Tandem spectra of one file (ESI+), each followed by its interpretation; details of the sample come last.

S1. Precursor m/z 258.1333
83.060   39 / 84.044   37 C4H6NO+ (loss of C8H14O4) / 84.081   20 C5H10N+ (loss of C7H10O5) / 86.096   74 C5H12N+ (loss of C7H8O5) / 100.076   13 C5H10NO+ (loss of C7H10O4) / 114.128   16 C7H16N+ (loss of C5H4O5) / 129.066   23 / 132.102   31 C6H14NO2+ (loss of C6H6O3) / 143.118   15 / 157.134   18 / 166.123   13 C10H16NO+ (loss of C2H4O4) / 196.145   24 / 197.129   70 / 212.128   65 C11H18NO3+ (loss of CH2O2) / 214.144   27 C11H20NO3+ (loss of CO2) / 242.150   100 / 243.134   37 / 258.133   91 C12H20NO5+ precursor
ID: Tentative composition C12H20NO5+. This ion alone may not settle the call. Elutes at 0.5 min.

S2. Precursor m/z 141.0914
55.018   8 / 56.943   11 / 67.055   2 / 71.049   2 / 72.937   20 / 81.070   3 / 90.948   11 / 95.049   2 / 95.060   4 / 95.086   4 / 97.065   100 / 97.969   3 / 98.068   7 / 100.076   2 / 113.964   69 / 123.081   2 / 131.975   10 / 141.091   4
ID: Composition C8H13O2+; not identified further. Possibly formed in the source. Elutes at 0.7 min.

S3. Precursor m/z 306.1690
70.065   10 C4H8N+ / 72.081   43 C4H10N+ / 81.034   8 C5H5O+ / 84.081   8 C5H10N+ / 86.096   6 C5H12N+ / 98.096   59 C6H12N+ / 99.044   6 C5H7O2+ / 100.076   12 C5H10NO+ / 111.044   7 C6H7O2+ (loss of C11H17NO2) / 123.044   19 C7H7O2+ (loss of C10H17NO2) / 159.092   14 / 207.113   11 / 211.144   7 / 273.097   7 / 288.122   6 / 288.159   9 C17H22NO3+ (loss of H2O) / 289.117   8 / 306.169   100 C17H24NO4+ precursor
ID: Tentative composition C17H24NO4+. This scan alone may not settle the call. Elutes at 0.7 min.

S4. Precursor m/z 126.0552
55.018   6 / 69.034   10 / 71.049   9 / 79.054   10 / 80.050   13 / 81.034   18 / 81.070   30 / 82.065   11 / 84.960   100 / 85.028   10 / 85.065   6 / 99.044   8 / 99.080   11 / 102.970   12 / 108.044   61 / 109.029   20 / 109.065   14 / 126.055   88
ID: Ion C6H8NO2+, likely [M+H]+ of C6H7NO2; structure open. Elutes at 0.8 min.

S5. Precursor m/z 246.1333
71.049   20 C4H7O+ (loss of C7H13NO4) / 81.034   58 C5H5O+ (loss of C6H15NO4) / 86.096   23 C5H12N+ (loss of C6H8O5) / 87.044   18 C4H7O2+ (loss of C7H13NO3) / 88.076   20 C4H10NO+ (loss of C7H10O4) / 100.076   32 C5H10NO+ (loss of C6H10O4) / 114.066   100 / 124.087   25 / 126.092   30 C7H12NO+ (loss of C4H8O4) / 151.076   33 C9H11O2+ (loss of C2H9NO3) / 160.076   21 C10H10NO+ (loss of CH10O4) / 167.070   16 C9H11O3+ (loss of C2H9NO2) / 186.113   18 C9H16NO3+ (loss of C2H4O2) / 199.108   31 / 200.128   26 C10H18NO3+ (loss of CH2O2) / 228.123   23 C11H18NO4+ (loss of H2O) / 230.139   20 / 246.134   30 C11H20NO5+ precursor
ID: Tentative composition C11H20NO5+. Elutes at 1.2 min.

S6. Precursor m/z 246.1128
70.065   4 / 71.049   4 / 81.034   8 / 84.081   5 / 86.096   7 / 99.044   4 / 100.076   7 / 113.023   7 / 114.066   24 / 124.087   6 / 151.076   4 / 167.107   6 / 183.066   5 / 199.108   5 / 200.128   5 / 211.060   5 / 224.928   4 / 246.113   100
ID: Fragments with one fitting formula: 124.087 C6H10N3+, 114.066 C4H8N3O+, 113.023 C5H5O3+, 100.076 C5H10NO+, 99.044 C5H7O2+, 84.081 C5H10N+, 81.034 C5H5O+, 71.049 C4H7O+, 70.065 C4H8N+. Often a marker: 84.081 (lysine or pipecolate immonium), 70.065 (proline immonium); isomers are possible. Elutes at 1.3 min.

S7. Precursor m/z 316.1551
55.055   9 C4H7+ / 70.065   12 C4H8N+ / 72.081   17 C4H10N+ / 84.081   21 C5H10N+ / 86.097   56 C5H12N+ / 87.044   67 C4H7O2+ / 101.060   12 C5H9O2+ / 116.071   14 C5H10NO2+ / 128.071   9 C6H10NO2+ (loss of C12H12O2) / 149.060   8 C9H9O2+ (loss of C9H13NO2) / 154.123   12 C9H16NO+ (loss of C9H6O3) / 172.133   33 / 173.129   11 / 175.097   15 C8H15O4+ (loss of C10H7N) / 199.181   14 / 214.144   15 / 216.102   20 C13H14NO2+ (loss of C5H8O2) / 316.154   100 C18H22NO4+ precursor
ID: Tentative composition C18H22NO4+. Elutes at 1.5 min.

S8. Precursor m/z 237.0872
81.034   31 C5H5O+ (loss of C6H8N2O3) / 89.060   42 C4H9O2+ (loss of C7H4N2O2) / 120.081   30 C8H10N+ (loss of C3H3NO4) / 138.092   53 C8H12NO+ (loss of C3HNO3) / 163.075   67 C10H11O2+ (loss of CH2N2O2) / 163.086   100 C9H11N2O+ (loss of C2H2O3) / 191.082   28 C10H11N2O2+ (loss of CH2O2) / 192.066   29 C10H10NO3+ (loss of CH3NO) / 192.102   61 / 193.098   31 C10H13N2O2+ (loss of CO2) / 209.093   30 C10H13N2O3+ (loss of CO) / 213.941   31 / 215.912   26 / 219.065   35 / 219.076   39 C11H11N2O3+ (loss of H2O) / 220.097   50 / 221.081   27 / 237.087   31 C11H13N2O4+ precursor
ID: Ion C11H13N2O4+, likely [M+H]+ of C11H12N2O4; structure open. Elutes at 1.6 min.

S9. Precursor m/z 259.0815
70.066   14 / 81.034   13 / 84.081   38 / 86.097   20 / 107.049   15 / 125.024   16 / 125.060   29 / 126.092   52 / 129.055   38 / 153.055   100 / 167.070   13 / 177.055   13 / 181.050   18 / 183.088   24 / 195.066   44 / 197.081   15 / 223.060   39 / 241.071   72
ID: Losses from the precursor: H2O to 241.071, 2 H2O to 223.060, CH2O2 + H2O to 195.066. Fragments with one fitting formula: 153.055 C8H9O3+, 129.055 C6H9O3+, 125.060 C7H9O2+, 125.024 C6H5O3+, 107.049 C7H7O+, 84.081 C5H10N+, 81.034 C5H5O+, 70.066 C4H8N+. Often a marker: 84.081 (lysine or pipecolate immonium); isomers are possible. Elutes at 1.8 min.

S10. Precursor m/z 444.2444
70.065   32 / 72.081   38 / 84.081   9 / 86.097   100 / 95.049   14 C6H7O+ / 97.029   11 C5H5O2+ / 99.044   17 C5H7O2+ / 111.044   9 C6H7O2+ / 127.039   9 C6H7O3+ / 129.102   11 / 133.061   14 / 155.070   66 C8H11O3+ / 173.081   15 C8H13O4+ / 185.165   17 / 213.160   19 / 229.155   16 / 232.129   10 / 245.186   26
ID: Composition C18H38NO11+; not identified further. This scan alone may not settle the call. Elutes at 1.8 min.

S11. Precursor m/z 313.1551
70.065   8 C4H8N+ / 87.044   16 C4H7O2+ / 89.060   32 / 103.039   49 C4H7O3+ / 120.081   8 C8H10N+ (loss of C10H11NO3) / 121.089   11 C8H11N+• / 131.071   10 C6H11O3+ (loss of C12H10N2) / 133.086   14 / 156.102   26 C8H14NO2+ (loss of C10H7NO) / 166.086   38 C9H12NO2+ (loss of C9H9NO) / 208.097   9 C11H14NO3+ (loss of C7H7N) / 236.092   17 / 260.092   11 / 267.149   14 C17H19N2O+ (loss of CH2O2) / 278.102   11 / 295.129   8 / 297.154   14 / 313.155   100 C18H21N2O3+ precursor
ID: Likely Phe-Phe, NC(Cc1ccccc1)C(=O)NC(Cc1ccccc1)C(=O)O or a close isomer (C18H20N2O3, [M+H]+). Elutes at 1.9 min.
Chance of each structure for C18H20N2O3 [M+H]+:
  Phe-Phe, NC(Cc1ccccc1)C(=O)NC(Cc1ccccc1)C(=O)O, p=48%
  not listed, p=52%

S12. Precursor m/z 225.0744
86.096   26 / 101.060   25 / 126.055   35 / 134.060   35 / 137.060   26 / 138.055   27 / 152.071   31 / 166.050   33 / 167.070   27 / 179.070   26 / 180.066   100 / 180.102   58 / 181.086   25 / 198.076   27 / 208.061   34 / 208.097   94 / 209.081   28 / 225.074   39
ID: Fragments with one fitting formula: 152.071 C8H10NO2+, 137.060 C8H9O2+, 101.060 C5H9O2+. Elutes at 2.0 min.

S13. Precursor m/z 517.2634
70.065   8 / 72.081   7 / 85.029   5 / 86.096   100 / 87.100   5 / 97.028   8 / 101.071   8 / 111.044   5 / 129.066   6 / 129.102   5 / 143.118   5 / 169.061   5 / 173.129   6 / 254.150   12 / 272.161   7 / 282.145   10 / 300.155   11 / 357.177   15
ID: Fragments with one fitting formula: 173.129 C8H17N2O2+, 129.102 C6H13N2O+, 129.066 C5H9N2O2+, 111.044 C6H7O2+, 101.071 C4H9N2O+, 97.028 C5H5O2+, 86.096 C5H12N+, 72.081 C4H10N+, 70.065 C4H8N+. Often a marker: 86.096 (leucine or isoleucine immonium); isomers are possible. Formula candidates: C24H38N4NaO7+ 0.10. Elutes at 2.2 min.

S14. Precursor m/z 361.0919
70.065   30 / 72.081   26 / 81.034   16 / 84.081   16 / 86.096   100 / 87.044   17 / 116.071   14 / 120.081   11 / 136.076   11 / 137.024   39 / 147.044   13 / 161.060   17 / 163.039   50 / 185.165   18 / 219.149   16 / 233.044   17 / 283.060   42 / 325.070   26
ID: Losses from the precursor: 2 H2O to 325.070. Fragments with one fitting formula: 136.076 C8H10NO+, 120.081 C8H10N+, 116.071 C5H10NO2+, 87.044 C4H7O2+, 86.096 C5H12N+, 84.081 C5H10N+, 81.034 C5H5O+, 72.081 C4H10N+, 70.065 C4H8N+. Often a marker: 86.096 (leucine or isoleucine immonium), 84.081 (lysine or pipecolate immonium), 70.065 (proline immonium); isomers are possible. Elutes at 2.3 min.

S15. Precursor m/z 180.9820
65.039   20 C5H5+ (loss of CH2Cl2O2) / 76.979   100 C2H2ClO+ (loss of C4H5ClO) / 78.976   15 / 80.050   21 / 81.034   57 C5H5O+ (loss of CH2Cl2O) / 89.015   17 C4H6Cl+ (loss of C2HClO2) / 99.000   41 C5H4Cl+ (loss of CH3ClO2) / 109.029   13 / 113.964   61 / 117.010   20 C5H6ClO+ (loss of CHClO) / 121.029   25 / 134.977   25 C5H5Cl2+ (loss of CH2O2) / 135.081   16 / 136.076   20 / 141.959   18 / 145.005   33 C6H6ClO2+ (loss of HCl) / 164.071   15 / 180.982   32 C6H7Cl2O2+ precursor
ID: Tentative composition C6H7Cl2O2+. Elutes at 2.4 min.
Chance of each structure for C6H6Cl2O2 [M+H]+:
  1,6-dichlorohex-3-ene-2,5-dione, O=C(C=CC(=O)CCl)CCl, p=25%
  not listed, p=75%

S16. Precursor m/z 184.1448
81.070   7 C6H9+ (loss of C3H9N3O) / 93.070   8 C7H9+ (loss of C2H9N3O) / 100.112   8 C6H14N+ (loss of C3H4N2O) / 107.086   13 C8H11+ (loss of CH7N3O) / 109.065   7 C7H9O+ (loss of C2H9N3) / 110.097   7 C7H12N+ (loss of C2H6N2O) / 113.964   9 / 114.128   23 C7H16N+ (loss of C2H2N2O) / 124.076   25 C7H10NO+ (loss of C2H8N2) / 125.060   8 / 125.096   11 C8H13O+ (loss of CH5N3) / 138.092   100 C8H12NO+ (loss of CH6N2) / 139.076   15 / 139.095   8 / 143.107   7 / 166.086   14 / 167.107   7 / 184.145   44 C9H18N3O+ precursor
ID: Tentative composition C9H18N3O+. This spectrum alone may not be enough to confirm it. Elutes at 2.5 min.
Chance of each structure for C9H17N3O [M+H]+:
  CCCCCC1C(=O)N=C(N)N1C (in silico), p=10%
  not listed, p=90%

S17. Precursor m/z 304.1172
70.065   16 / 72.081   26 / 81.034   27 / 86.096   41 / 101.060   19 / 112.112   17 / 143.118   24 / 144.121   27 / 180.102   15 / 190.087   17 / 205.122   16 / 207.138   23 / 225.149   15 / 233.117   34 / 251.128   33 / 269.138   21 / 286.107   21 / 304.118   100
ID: Losses from the precursor: H2O to 286.107. Fragments with one fitting formula: 143.118 C7H15N2O+, 112.112 C7H14N+, 101.060 C5H9O2+, 86.096 C5H12N+, 81.034 C5H5O+, 72.081 C4H10N+, 70.065 C4H8N+. Often a marker: 86.096 (leucine or isoleucine immonium), 70.065 (proline immonium); isomers are possible. Elutes at 2.5 min.

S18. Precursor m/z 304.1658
72.081   7 C4H10N+ / 81.034   6 C5H5O+ / 86.096   6 C5H12N+ / 99.044   5 C5H7O2+ / 100.076   6 C5H10NO+ / 101.060   9 C5H9O2+ / 119.049   4 C8H7O+ (loss of C8H15N3O2) / 138.092   5 C8H12NO+ (loss of C8H10N2O2) / 160.076   29 C10H10NO+ (loss of C6H12N2O2) / 164.071   10 C9H10NO2+ (loss of C7H12N2O) / 180.102   33 C10H14NO2+ (loss of C6H8N2O) / 188.071   6 C11H10NO2+ (loss of C5H12N2O) / 195.113   4 C10H15N2O2+ (loss of C6H7NO) / 229.086   11 C14H13O3+ (loss of C2H9N3) / 272.116   5 C15H16N2O3+• / 287.139   4 C16H19N2O3+ (loss of NH3) / 288.123   12 / 304.166   100 C16H22N3O3+ precursor
ID: Tentative composition C16H22N3O3+. Elutes at 2.7 min.

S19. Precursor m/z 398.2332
70.065   32 C4H8N+ / 72.081   12 C4H10N+ / 81.034   10 C5H5O+ / 81.070   8 C6H9+ / 84.081   12 C5H10N+ / 86.097   25 C5H12N+ / 96.044   69 C5H6NO+ / 107.086   15 C8H11+ / 116.071   22 C5H10NO2+ / 120.081   9 C8H10N+ / 145.101   7 C11H13+ / 183.117   8 C14H15+ / 229.123   10 C15H17O2+ (loss of C9H15NO2) / 229.155   16 / 239.179   27 C18H23+ (loss of C6H9NO4) / 266.150   11 / 285.185   22 C19H25O2+ (loss of C5H7NO2) / 398.233   100 C24H32NO4+ precursor
ID: Tentative composition C24H32NO4+. Elutes at 2.7 min.

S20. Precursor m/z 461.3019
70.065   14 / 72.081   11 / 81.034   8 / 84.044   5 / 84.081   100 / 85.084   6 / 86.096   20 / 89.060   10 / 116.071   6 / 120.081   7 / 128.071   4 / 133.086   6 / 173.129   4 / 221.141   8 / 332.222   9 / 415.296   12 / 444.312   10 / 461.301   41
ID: Formula candidates: C26H41N2O5+ 0.72. The first would be C26H40N2O5 as [M+H]+. Assuming C26H41N2O5+: fragments: 415.296 C25H39N2O3+, 332.222 C20H30NO3+, 120.081 C8H10N+, 116.071 C5H10NO2+, 86.096 C5H12N+, 84.081 C5H10N+, 84.044 C4H6NO+, 81.034 C5H5O+, 72.081 C4H10N+, 70.065 C4H8N+. Elutes at 2.8 min.

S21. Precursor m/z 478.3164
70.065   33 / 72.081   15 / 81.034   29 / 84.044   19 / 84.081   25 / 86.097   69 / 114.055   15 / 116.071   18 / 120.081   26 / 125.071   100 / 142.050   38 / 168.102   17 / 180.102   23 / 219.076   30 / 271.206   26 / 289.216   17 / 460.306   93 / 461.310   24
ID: Losses from the precursor: H2O to 460.306. Fragments with one fitting formula: 142.050 C6H8NO3+, 125.071 C6H9N2O+, 120.081 C8H10N+, 116.071 C5H10NO2+, 114.055 C5H8NO2+, 86.097 C5H12N+, 84.081 C5H10N+, 84.044 C4H6NO+, 81.034 C5H5O+, 72.081 C4H10N+, 70.065 C4H8N+. Often a marker: 120.081 (phenylalanine immonium), 86.097 (leucine or isoleucine immonium), 84.081 (lysine or pipecolate immonium); isomers are possible. Elutes at 2.9 min.

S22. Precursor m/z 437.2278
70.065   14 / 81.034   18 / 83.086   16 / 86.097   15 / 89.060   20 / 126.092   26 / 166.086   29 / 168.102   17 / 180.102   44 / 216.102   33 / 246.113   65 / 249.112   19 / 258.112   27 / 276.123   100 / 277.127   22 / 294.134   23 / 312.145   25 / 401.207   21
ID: Losses from the precursor: 2 H2O to 401.207. Formula candidates: C22H33N2O7+ 0.64. Assuming C22H33N2O7+: main product ions: 401.207 C22H29N2O5+, 312.145 C15H22NO6+, 294.134 C15H20NO5+, 276.123 C15H18NO4+, 258.112 C15H16NO3+, 249.112 C14H17O4+, 246.113 C14H16NO3+, 216.102 C13H14NO2+, 180.102 C10H14NO2+, 168.102 C9H14NO2+, 166.086 C9H12NO2+, 126.092 C7H12NO+, 89.060 C4H9O2+, 86.097 C5H12N+, 83.086 C6H11+, 81.034 C5H5O+, 70.065 C4H8N+. Elutes at 3.1 min.

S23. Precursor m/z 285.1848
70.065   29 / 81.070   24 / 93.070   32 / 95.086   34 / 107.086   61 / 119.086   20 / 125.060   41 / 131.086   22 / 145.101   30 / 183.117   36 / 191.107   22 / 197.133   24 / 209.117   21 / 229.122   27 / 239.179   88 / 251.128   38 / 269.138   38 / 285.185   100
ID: Losses from the precursor: CH2O2 to 239.179, C4H8 to 229.122. Fragments with one fitting formula: 145.101 C11H13+, 131.086 C10H11+, 125.060 C7H9O2+, 119.086 C9H11+, 107.086 C8H11+, 95.086 C7H11+, 93.070 C7H9+, 81.070 C6H9+, 70.065 C4H8N+. Often a marker: 70.065 (proline immonium); isomers are possible. Elutes at 3.1 min.

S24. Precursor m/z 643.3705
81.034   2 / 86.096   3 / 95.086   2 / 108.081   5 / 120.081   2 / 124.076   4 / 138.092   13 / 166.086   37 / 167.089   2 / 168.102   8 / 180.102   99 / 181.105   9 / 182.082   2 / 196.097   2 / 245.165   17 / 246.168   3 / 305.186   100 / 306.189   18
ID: Fragments with one fitting formula: 138.092 C8H12NO+. Formula candidates: C34H51N4O8+ 0.17. Elutes at 3.2 min.

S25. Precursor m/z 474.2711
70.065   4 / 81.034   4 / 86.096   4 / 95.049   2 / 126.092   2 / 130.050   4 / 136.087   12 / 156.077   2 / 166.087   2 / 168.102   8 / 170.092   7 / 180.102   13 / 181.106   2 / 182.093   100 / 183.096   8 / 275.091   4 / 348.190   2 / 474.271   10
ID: Fragments with one fitting formula: 170.092 C7H12N3O2+, 136.087 C7H10N3+. Formula candidates: C24H36N5O5+ 0.31. Elutes at 3.3 min.

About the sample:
Organism or sample type: Homo sapiens
Mass spectrometer: Q Exactive
Study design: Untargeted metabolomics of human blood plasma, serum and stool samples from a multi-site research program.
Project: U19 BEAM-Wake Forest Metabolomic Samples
Keywords: Serum, Plasma, Fecal
